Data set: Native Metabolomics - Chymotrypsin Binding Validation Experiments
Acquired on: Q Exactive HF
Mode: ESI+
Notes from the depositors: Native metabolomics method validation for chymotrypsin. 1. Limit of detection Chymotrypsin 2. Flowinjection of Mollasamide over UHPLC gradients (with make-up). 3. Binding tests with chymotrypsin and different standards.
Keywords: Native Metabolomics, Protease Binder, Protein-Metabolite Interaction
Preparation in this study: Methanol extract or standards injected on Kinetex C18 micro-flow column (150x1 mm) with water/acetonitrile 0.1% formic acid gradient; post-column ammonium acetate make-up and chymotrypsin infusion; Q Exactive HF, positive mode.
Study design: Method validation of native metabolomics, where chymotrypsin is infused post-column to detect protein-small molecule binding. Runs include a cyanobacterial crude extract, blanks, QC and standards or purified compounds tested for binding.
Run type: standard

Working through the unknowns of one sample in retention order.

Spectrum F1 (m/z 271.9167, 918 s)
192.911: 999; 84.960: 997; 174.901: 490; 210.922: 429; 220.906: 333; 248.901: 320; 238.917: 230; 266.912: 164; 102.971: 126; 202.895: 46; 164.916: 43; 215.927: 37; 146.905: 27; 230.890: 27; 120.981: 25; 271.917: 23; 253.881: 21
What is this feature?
Reads as inorganic or metal-containing ion.

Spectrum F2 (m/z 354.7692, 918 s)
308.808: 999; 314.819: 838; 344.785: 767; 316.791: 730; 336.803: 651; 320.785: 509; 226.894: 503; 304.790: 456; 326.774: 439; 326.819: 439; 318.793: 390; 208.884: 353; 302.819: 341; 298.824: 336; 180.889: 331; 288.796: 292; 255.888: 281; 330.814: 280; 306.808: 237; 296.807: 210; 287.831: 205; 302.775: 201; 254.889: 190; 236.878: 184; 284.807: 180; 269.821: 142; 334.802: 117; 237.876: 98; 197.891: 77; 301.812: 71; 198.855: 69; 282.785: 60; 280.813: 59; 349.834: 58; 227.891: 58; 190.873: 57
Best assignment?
Reads as inorganic or metal-containing ion.

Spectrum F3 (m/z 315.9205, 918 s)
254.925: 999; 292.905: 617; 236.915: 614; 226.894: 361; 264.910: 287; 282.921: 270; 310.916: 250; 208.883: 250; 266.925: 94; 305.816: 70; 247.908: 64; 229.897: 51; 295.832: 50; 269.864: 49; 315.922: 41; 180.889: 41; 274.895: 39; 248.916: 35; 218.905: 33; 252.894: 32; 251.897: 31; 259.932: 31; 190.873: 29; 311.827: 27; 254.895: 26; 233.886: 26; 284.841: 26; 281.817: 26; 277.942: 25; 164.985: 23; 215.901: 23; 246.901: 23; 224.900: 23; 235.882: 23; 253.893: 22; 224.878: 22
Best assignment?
Reads as inorganic or metal-containing ion.
